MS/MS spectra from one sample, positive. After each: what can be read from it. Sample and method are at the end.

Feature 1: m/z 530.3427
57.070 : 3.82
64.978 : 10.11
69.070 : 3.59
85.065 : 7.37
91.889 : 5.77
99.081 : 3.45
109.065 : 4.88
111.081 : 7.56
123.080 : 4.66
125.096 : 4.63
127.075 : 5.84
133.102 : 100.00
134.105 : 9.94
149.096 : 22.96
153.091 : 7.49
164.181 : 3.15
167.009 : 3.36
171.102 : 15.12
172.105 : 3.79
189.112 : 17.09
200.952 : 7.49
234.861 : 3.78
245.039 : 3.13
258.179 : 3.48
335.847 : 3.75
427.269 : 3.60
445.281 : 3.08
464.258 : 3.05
By mass alone: 171.102 C9H15O3+, 153.091 C9H13O2+, 149.096 C10H13O+, 133.102 C10H13+, 127.075 C7H11O2+, 111.081 C7H11O+, 85.065 C5H9O+. Formula: undetermined. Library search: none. Eluted at 6.2 min.

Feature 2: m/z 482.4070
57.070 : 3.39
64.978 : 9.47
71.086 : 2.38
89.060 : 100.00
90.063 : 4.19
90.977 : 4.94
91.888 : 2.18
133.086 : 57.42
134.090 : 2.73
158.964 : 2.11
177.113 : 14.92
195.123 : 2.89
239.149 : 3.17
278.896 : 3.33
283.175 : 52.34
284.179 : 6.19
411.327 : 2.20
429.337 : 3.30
C25H56NO7+; most likely C25H52O7 as [M+NH4]+. No structure assigned. Eluted at 6.2 min.
Candidates for C25H52O7 [M+NH4]+, with the chance of each: CCCCCCCCCCCCCOCCOCCOCCOCCOCCOCCO (27%); CCCCCCCCCCCC(C)OCCOCCOCCOCCOCCOCCO (in silico) (8%); none of these (65%)
Fragment ions: 283.175 = C12H27O7+

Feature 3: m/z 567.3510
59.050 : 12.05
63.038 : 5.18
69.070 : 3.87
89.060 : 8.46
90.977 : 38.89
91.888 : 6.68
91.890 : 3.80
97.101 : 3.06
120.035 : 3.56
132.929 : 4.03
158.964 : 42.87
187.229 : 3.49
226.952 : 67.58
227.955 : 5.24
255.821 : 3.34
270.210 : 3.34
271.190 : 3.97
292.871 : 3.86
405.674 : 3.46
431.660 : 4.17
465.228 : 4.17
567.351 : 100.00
Best ion formula, uncertain: C29H52NaO9+. A better scan would help confirm this. Much of the strong signal is not assigned to this ion. Eluted at 6.2 min.

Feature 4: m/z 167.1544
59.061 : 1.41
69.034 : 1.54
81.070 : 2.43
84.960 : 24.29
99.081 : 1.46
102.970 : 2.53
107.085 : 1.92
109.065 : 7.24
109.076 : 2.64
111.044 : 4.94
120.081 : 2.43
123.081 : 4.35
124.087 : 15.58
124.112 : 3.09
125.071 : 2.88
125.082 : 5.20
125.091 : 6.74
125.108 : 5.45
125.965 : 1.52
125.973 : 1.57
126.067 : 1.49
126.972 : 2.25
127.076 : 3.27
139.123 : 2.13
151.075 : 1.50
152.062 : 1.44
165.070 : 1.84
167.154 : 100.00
Best ion formula, uncertain: C10H19N2+. The call may need more than this one scan. Eluted at 6.4 min.

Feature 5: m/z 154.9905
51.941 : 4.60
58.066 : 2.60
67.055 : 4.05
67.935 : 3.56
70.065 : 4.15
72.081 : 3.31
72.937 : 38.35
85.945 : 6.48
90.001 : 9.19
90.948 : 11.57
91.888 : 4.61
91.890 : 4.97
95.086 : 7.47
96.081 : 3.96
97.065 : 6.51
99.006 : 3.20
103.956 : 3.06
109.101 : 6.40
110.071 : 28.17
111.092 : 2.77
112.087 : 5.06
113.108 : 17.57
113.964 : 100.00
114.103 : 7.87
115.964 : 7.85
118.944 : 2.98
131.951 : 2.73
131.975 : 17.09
Probably not a sample metabolite as such: iron adduct ion, FeC4H7N2O+. Eluted at 6.4 min.

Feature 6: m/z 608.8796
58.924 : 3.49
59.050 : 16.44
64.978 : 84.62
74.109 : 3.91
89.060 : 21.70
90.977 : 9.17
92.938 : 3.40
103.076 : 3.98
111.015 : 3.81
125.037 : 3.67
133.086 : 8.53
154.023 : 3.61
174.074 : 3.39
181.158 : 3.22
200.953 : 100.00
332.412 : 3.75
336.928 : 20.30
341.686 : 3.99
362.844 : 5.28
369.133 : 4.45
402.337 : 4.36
Reads as inorganic or metal-containing ion. Eluted at 6.2 min.

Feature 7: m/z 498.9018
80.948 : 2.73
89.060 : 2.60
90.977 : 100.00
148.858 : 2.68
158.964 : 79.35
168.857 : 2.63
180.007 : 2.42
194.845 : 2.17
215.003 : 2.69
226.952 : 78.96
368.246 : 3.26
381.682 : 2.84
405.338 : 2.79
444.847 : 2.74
Probably not a sample metabolite as such: salt cluster ion, C7H3O10F6Na6+. Eluted at 6.2 min.

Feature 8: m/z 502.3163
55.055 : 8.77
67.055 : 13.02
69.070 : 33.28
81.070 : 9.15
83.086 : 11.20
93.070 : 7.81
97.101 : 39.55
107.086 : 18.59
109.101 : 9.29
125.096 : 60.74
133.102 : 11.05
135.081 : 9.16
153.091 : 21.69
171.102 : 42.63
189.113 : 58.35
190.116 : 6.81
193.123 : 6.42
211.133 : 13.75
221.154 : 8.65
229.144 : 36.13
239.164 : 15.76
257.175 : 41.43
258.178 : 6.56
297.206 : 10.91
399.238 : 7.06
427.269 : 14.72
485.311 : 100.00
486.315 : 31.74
The ion is C29H44NO6+. A better scan would help confirm this. Eluted at 6.3 min.
Fragment ions: 55.055 = C4H7+; 67.055 = C5H7+; 69.070 = C5H9+; 81.070 = C6H9+; 83.086 = C6H11+; 93.070 = C7H9+; 97.101 = C7H13+; 107.086 = C8H11+; 109.101 = C8H13+; 125.096 = C8H13O+; 133.102 = C10H13+; 135.081 = C9H11O+; 153.091 = C9H13O2+; 171.102 = C9H15O3+; 189.113 = C9H17O4+; 193.123 = C12H17O2+; 211.133 = C12H19O3+; 221.154 = C14H21O2+; 229.144 = C12H21O4+; 239.164 = C14H23O3+; 257.175 = C14H25O4+; 297.206 = C17H29O4+

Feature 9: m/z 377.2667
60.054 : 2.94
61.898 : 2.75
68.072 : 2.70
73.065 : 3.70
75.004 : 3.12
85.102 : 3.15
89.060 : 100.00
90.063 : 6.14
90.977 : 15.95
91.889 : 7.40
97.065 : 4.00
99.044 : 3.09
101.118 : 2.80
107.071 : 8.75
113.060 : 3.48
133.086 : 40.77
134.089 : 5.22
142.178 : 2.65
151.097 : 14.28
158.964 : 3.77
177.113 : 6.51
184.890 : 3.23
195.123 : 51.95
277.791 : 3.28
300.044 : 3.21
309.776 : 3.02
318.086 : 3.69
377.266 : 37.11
Best ion formula, uncertain: C21H38NaO4+. Another ion of the same compound would help confirm this. Eluted at 6.2 min.
Fragment ions: 107.071 = C4H11O3+; 151.097 = C6H15O4+; 377.266 = C21H38NaO4+ precursor

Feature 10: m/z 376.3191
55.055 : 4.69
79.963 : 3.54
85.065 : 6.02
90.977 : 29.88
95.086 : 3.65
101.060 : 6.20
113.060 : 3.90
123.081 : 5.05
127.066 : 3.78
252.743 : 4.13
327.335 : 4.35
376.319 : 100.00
By mass alone: 123.081 C8H11O+, 113.060 C6H9O2+, 101.060 C5H9O2+, 95.086 C7H11+, 85.065 C5H9O+. Formula: undetermined. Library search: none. Eluted at 6.2 min.

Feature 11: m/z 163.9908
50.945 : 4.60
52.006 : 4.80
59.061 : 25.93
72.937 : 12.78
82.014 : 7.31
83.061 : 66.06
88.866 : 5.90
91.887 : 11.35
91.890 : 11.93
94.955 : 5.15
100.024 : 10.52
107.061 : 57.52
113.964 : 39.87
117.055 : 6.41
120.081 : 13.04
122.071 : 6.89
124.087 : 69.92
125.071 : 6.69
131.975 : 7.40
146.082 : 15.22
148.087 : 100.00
Formula: undetermined. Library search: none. Eluted at 6.2 min.

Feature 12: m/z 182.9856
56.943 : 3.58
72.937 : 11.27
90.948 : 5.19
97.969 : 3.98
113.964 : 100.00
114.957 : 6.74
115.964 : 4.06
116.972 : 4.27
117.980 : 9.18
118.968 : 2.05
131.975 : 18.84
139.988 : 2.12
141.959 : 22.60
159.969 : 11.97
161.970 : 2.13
Reads as inorganic or metal-containing ion. Eluted at 6.4 min.

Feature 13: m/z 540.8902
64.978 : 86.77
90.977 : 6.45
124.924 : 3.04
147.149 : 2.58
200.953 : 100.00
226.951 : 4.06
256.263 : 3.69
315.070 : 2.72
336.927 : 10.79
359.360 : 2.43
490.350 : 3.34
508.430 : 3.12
Reads as inorganic or metal-containing ion. Eluted at 6.4 min.

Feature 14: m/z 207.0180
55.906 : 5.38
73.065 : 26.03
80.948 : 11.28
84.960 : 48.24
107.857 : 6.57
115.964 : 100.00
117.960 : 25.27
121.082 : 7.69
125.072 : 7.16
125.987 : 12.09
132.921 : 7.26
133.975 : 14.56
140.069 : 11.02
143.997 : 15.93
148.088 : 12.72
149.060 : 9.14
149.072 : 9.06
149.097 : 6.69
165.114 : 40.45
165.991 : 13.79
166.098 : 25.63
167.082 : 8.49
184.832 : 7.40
Reads as inorganic or metal-containing ion. A better scan would help confirm this. Eluted at 6.3 min.

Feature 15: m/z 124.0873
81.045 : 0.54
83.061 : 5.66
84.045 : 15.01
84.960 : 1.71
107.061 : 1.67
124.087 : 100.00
Best ion formula, uncertain: C6H10N3+. Eluted at 6.2 min.

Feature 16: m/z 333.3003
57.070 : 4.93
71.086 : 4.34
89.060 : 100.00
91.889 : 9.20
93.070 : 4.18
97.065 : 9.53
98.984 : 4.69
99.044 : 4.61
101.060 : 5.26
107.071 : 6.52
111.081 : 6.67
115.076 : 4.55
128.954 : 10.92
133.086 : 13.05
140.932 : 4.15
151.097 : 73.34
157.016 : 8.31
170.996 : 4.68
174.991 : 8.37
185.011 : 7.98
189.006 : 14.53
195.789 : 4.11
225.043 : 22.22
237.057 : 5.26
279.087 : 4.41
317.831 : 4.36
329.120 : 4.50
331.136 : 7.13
Tentatively 2-[2-(2-tridecoxyethoxy)ethoxy]ethanol, CCCCCCCCCCCCCOCCOCCOCCO or a related isomer (C19H40O4, [M+H]+). Likely class: Organooxygen compounds. Eluted at 6.3 min.
Candidates for C19H40O4 [M+H]+, with the chance of each: 2-[2-(2-tridecoxyethoxy)ethoxy]ethanol, CCCCCCCCCCCCCOCCOCCOCCO (62%); none of these (38%)
Fragment ions: 57.070 = C4H9+; 71.086 = C5H11+; 93.070 = C7H9+; 97.065 = C6H9O+; 99.044 = C5H7O2+; 101.060 = C5H9O2+; 107.071 = C4H11O3+; 111.081 = C7H11O+; 115.076 = C6H11O2+; 151.097 = C6H15O4+

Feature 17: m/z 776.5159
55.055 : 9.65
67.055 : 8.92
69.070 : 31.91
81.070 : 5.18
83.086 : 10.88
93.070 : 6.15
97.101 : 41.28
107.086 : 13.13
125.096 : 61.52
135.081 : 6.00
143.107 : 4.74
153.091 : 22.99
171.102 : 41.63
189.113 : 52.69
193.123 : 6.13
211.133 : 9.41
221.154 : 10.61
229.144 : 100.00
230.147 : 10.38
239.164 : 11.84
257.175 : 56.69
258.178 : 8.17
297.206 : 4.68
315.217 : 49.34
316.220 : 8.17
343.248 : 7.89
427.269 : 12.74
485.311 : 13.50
C40H74NO13+; most likely C40H70O13 as [M+NH4]+. No structure assigned. Eluted at 6.3 min.
Fragment ions: 55.055 = C4H7+; 67.055 = C5H7+; 69.070 = C5H9+; 81.070 = C6H9+; 83.086 = C6H11+; 93.070 = C7H9+; 97.101 = C7H13+; 107.086 = C8H11+; 125.096 = C8H13O+; 135.081 = C9H11O+; 143.107 = C8H15O2+; 153.091 = C9H13O2+; 171.102 = C9H15O3+; 189.113 = C9H17O4+; 193.123 = C12H17O2+; 211.133 = C12H19O3+; 221.154 = C14H21O2+; 229.144 = C12H21O4+; 239.164 = C14H23O3+; 257.175 = C14H25O4+; 297.206 = C17H29O4+; 315.217 = C17H31O5+; 343.248 = C19H35O5+; 427.269 = C23H39O7+; 485.311 = C26H45O8+

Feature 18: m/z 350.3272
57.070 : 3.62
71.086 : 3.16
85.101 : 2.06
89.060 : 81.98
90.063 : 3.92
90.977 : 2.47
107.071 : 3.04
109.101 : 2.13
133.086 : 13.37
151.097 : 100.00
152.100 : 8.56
Tentatively 2-[2-(2-tridecoxyethoxy)ethoxy]ethanol, CCCCCCCCCCCCCOCCOCCOCCO or a related isomer (C19H40O4, [M+NH4]+). Eluted at 6.2 min.
Candidates for C19H40O4 [M+NH4]+, with the chance of each: 2-[2-(2-tridecoxyethoxy)ethoxy]ethanol, CCCCCCCCCCCCCOCCOCCOCCO (50%); 2-[2-(2-tridecan-2-yloxyethoxy)ethoxy]ethanol, CCCCCCCCCCCC(C)OCCOCCOCCO (9%); none of these (41%)
Fragment ions: 151.097 = C6H15O4+

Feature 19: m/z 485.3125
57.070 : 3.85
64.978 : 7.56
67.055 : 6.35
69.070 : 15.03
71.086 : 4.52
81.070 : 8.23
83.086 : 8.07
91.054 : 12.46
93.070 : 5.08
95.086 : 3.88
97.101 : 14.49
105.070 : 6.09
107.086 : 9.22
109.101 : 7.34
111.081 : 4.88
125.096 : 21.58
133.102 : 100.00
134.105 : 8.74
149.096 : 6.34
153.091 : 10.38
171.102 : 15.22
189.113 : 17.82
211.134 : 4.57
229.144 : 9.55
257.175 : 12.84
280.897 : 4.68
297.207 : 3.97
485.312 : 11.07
Best ion formula, uncertain: C26H45O8+. Another ion of the same compound would help confirm this. Eluted at 6.3 min.
Fragment ions: 67.055 = C5H7+; 69.070 = C5H9+; 71.086 = C5H11+; 81.070 = C6H9+; 83.086 = C6H11+; 91.054 = C7H7+; 93.070 = C7H9+; 97.101 = C7H13+; 105.070 = C8H9+; 107.086 = C8H11+; 109.101 = C8H13+; 111.081 = C7H11O+; 125.096 = C8H13O+; 133.102 = C10H13+; 149.096 = C10H13O+; 153.091 = C9H13O2+; 171.102 = C9H15O3+; 189.113 = C9H17O4+; 211.134 = C12H19O3+; 229.144 = C12H21O4+; 257.175 = C14H25O4+; 485.312 = C26H45O8+ precursor

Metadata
Source: Homo sapiens
Acquired on: Q Exactive
Study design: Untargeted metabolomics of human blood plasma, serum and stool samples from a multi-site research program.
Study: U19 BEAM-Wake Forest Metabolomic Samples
